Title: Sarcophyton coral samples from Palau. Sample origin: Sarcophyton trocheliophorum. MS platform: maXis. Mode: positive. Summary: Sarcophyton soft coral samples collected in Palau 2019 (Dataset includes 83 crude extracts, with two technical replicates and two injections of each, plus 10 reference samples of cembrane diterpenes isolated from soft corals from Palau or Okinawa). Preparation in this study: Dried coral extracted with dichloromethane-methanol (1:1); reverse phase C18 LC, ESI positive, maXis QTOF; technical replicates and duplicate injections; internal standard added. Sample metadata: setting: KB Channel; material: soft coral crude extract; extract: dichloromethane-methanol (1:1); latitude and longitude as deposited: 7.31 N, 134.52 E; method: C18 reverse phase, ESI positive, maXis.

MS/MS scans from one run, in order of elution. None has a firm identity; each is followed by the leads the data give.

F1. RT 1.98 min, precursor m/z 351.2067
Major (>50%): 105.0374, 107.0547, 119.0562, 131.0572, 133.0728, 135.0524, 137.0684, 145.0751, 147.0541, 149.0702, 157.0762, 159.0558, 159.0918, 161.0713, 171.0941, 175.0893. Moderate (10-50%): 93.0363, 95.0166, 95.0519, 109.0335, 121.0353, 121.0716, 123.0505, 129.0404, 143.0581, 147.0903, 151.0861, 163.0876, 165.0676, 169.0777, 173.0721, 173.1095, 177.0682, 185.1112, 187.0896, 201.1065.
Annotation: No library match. Formula: undetermined.

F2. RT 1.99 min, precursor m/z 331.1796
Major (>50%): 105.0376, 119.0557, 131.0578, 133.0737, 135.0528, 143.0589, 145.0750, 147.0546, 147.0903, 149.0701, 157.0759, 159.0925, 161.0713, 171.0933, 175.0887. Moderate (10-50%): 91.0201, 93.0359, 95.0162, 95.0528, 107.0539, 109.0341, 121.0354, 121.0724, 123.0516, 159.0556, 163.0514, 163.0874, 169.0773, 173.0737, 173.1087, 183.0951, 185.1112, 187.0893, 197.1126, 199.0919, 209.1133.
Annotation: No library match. Formula: undetermined.

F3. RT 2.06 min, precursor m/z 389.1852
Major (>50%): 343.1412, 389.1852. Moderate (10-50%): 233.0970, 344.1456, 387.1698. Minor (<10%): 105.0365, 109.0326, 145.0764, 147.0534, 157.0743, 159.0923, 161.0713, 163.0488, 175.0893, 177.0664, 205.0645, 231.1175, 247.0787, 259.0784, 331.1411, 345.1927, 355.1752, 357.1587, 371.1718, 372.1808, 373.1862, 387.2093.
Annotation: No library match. Formula: undetermined. Neutral losses: CH4O to 357.1587. Low-mass fragments fit 145.0764 C9H9N2+.

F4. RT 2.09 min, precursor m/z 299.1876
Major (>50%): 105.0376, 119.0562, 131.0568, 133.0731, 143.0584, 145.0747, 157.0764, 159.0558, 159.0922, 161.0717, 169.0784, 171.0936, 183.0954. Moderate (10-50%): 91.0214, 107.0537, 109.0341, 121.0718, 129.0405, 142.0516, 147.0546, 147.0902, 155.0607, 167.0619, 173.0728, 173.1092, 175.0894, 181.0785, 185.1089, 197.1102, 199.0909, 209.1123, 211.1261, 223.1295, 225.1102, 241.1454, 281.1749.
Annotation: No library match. Formula: undetermined. Low-mass fragments fit 155.0607 C10H7N2+.

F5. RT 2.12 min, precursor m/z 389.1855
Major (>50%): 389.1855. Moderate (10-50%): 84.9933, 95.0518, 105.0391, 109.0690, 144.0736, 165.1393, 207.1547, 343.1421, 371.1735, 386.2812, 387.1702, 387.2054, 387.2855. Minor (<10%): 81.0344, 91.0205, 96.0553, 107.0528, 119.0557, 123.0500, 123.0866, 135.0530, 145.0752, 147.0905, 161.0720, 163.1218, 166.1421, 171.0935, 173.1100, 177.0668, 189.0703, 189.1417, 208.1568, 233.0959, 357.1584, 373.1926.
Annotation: Ion formula probably C24H25N2O3+. This scan alone may not settle the call.

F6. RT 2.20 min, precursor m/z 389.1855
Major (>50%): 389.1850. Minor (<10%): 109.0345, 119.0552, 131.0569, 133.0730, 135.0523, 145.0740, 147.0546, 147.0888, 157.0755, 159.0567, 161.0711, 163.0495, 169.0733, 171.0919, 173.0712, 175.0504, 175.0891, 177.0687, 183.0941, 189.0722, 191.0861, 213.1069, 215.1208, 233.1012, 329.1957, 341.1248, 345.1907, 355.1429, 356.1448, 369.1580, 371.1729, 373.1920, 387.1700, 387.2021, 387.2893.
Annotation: Ion formula probably C24H25N2O3+. This scan alone may not settle the call.

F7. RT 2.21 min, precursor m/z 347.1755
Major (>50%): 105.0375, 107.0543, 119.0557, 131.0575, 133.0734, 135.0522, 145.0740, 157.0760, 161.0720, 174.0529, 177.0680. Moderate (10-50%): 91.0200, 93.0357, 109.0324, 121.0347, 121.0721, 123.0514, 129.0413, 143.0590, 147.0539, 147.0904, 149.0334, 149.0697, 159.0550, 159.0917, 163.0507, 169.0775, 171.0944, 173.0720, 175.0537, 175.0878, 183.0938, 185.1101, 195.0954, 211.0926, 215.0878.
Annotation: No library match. Formula: undetermined.

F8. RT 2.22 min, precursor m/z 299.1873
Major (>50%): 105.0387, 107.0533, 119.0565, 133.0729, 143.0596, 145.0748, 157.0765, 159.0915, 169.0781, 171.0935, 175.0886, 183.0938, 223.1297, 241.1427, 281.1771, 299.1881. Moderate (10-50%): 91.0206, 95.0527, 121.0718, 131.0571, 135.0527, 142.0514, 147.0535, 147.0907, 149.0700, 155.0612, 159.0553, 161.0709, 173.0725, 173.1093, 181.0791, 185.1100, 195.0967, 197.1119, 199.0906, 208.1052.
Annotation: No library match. Formula: undetermined. Neutral losses: H2O to 281.1771.

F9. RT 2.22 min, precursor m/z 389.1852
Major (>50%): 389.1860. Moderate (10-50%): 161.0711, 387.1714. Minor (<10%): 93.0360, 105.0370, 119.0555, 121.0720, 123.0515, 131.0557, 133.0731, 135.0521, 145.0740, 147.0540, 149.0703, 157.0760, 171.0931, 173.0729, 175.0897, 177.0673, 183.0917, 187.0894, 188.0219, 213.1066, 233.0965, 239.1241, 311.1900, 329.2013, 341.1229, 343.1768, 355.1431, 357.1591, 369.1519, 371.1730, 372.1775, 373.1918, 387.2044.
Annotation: Ion formula probably C24H25N2O3+. This scan alone may not settle the call.

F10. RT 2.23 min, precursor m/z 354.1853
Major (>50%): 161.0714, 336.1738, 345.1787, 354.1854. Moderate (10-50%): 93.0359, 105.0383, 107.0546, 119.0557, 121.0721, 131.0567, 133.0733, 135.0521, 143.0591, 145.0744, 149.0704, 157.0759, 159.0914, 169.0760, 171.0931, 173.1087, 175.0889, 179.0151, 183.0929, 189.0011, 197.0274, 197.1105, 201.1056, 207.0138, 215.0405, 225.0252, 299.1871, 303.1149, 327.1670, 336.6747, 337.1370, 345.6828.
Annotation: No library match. Formula: undetermined. Neutral losses: H2O to 336.1738.

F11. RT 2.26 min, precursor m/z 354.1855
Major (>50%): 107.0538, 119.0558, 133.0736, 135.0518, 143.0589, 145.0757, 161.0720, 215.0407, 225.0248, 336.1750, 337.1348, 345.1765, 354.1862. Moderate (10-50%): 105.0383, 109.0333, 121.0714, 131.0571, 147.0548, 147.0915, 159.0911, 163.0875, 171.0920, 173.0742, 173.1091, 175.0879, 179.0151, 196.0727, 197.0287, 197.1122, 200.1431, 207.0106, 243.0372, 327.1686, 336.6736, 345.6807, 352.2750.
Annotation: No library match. Formula: undetermined. Neutral losses: H2O to 336.1750. Low-mass fragments fit 145.0757 C9H9N2+.

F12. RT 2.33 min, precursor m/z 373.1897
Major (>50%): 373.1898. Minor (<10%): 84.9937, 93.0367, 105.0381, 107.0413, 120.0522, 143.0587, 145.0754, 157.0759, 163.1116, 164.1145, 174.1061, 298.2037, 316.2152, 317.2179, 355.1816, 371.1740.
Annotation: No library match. Formula: undetermined. Low-mass fragments fit 163.1116 C11H15O+.

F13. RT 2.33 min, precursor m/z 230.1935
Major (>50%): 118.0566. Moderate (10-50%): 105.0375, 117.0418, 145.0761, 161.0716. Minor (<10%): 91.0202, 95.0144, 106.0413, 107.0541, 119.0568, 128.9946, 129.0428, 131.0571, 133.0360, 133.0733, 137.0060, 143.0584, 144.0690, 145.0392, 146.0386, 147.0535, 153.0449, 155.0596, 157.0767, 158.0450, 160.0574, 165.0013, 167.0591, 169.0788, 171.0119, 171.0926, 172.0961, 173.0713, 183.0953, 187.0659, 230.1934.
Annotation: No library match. Formula: undetermined.

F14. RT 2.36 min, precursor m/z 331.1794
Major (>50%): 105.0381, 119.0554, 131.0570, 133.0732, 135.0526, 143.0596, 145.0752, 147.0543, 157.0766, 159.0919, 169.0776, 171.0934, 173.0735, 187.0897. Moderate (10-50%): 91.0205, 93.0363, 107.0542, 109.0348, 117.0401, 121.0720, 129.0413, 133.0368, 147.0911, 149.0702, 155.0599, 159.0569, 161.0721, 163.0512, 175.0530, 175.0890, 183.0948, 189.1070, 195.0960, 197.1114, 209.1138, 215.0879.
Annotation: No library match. Formula: undetermined.

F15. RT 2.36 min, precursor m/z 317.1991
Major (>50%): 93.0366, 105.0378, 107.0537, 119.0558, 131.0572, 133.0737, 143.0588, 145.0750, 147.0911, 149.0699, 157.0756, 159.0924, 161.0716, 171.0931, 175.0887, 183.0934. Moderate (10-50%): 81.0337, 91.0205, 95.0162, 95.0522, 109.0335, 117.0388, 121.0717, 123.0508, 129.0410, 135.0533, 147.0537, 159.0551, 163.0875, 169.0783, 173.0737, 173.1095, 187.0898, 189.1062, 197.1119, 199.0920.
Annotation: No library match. Formula: undetermined. Low-mass fragments fit 81.0337 C5H5O+.

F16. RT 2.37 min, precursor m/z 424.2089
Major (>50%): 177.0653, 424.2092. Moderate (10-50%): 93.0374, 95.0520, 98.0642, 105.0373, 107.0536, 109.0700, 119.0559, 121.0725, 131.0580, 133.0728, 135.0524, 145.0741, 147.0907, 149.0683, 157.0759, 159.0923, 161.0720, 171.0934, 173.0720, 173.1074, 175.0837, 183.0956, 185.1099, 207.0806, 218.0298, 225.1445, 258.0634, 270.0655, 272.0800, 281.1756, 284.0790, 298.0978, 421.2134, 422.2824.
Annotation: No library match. Formula: undetermined. Low-mass fragments fit 173.1074 C11H13N2+.
